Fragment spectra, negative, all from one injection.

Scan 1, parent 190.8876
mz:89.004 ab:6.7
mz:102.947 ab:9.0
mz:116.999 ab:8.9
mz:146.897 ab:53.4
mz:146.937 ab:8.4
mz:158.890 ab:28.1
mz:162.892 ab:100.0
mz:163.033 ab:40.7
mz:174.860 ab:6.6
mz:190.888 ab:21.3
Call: Likely inorganic or metal-containing ion. (p = 0.80) The spectrum may be mixed. RT = 32.3 min Collision energy 21.5.

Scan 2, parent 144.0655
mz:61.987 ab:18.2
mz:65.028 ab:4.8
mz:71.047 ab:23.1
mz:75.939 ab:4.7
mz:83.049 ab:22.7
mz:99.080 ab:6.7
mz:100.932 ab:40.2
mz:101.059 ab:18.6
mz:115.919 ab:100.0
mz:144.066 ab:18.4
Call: Likely inorganic or metal-containing ion. (p = 0.80). RT = 32.3 min Collision energy 21.5.

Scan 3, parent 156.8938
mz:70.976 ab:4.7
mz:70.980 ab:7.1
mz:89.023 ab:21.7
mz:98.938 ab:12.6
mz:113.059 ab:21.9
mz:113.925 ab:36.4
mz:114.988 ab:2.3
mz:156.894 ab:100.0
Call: Likely inorganic or metal-containing ion. (p = 0.80) The spectrum may be mixed. RT = 32.3 min Collision energy 21.5.

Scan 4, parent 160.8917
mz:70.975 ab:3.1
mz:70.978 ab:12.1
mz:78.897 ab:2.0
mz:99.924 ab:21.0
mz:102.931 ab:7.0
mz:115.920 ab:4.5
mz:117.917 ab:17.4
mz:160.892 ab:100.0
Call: Likely inorganic or metal-containing ion. (p = 0.80) The spectrum may be mixed. RT = 32.3 min Collision energy 21.5.

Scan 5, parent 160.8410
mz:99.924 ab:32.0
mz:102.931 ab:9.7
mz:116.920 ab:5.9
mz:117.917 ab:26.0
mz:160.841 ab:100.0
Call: Likely inorganic or metal-containing ion. (p = 0.80) The spectrum may be mixed. RT = 32.3 min Collision energy 21.5.

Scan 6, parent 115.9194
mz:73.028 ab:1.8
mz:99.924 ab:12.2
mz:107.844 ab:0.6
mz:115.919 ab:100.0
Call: Likely inorganic or metal-containing ion. This scan alone may not settle the call. (p = 0.78). RT = 32.3 min Collision energy 21.5.

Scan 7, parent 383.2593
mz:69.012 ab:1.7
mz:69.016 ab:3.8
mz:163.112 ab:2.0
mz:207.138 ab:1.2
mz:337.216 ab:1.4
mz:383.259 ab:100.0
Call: Composition C25H35O3-; not identified further. This scan alone may not settle the call. RT = 32.3 min Collision energy 21.5.

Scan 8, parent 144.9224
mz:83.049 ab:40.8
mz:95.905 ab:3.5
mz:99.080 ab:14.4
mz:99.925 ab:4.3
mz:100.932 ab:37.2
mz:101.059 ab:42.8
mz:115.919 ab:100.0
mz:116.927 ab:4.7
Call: Likely inorganic or metal-containing ion. (p = 0.80). RT = 32.3 min Collision energy 21.5.

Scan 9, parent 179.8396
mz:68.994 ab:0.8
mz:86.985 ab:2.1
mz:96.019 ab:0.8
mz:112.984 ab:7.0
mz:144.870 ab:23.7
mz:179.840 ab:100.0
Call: Likely inorganic or metal-containing ion. (p = 0.80). RT = 32.3 min Collision energy 21.5.

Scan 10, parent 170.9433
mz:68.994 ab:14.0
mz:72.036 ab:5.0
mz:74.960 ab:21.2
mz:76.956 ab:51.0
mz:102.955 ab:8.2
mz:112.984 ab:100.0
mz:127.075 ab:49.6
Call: Likely inorganic or metal-containing ion. (p = 0.80) The spectrum may be mixed. RT = 32.3 min Collision energy 21.5.

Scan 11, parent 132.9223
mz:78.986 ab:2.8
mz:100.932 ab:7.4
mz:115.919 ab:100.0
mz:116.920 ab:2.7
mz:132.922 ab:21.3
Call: Likely inorganic or metal-containing ion. This scan alone may not settle the call. (p = 0.78). RT = 32.3 min Collision energy 21.5.

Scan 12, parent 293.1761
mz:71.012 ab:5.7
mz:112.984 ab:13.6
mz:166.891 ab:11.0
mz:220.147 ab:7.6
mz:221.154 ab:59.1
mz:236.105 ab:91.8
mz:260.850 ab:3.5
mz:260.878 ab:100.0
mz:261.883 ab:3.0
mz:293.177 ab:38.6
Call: Ion C17H25O4-, likely [M-H]- of C17H26O4; structure open. This scan alone may not settle the call. (p = 0.86). RT = 32.3 min Collision energy 21.5.
Assigned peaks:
- 221.154 C14H21O2-
- 236.105 C13H16O4-•
- 293.177 C17H25O4- (precursor)

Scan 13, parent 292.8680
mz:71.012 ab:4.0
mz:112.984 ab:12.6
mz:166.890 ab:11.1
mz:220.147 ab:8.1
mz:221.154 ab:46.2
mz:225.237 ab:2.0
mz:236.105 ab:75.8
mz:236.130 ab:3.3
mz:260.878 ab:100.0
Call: Likely inorganic or metal-containing ion. This scan alone may not settle the call. (p = 0.78) The spectrum may be mixed. RT = 32.3 min Collision energy 21.5.

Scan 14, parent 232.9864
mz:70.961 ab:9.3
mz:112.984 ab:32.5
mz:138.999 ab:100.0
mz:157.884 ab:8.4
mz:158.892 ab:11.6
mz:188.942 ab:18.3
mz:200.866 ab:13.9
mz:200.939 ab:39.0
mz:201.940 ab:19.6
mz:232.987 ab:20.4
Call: Likely inorganic or metal-containing ion. (p = 0.80) The spectrum may be mixed. RT = 32.3 min Collision energy 21.5.

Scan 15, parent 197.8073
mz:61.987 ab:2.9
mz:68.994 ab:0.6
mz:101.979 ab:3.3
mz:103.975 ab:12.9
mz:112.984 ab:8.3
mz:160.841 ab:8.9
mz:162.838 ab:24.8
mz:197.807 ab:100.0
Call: Likely inorganic or metal-containing ion. (p = 0.80). RT = 32.3 min Collision energy 21.5.

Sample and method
Organism: Solanum lycopersicum
Mass spectrometer: Thermo Q Exactive Plus Orbitrap
Run details: strain: Moneymaker; method: C30 reversed phase, negative mode; extract: isopropanol/chloroform/methanol lipid extraction; treatment: control (no waterlogging); material: roots; chromatography: Reversed phase; Thermo Accucore C30 (150 x 2.1mm,2.6um)
Title: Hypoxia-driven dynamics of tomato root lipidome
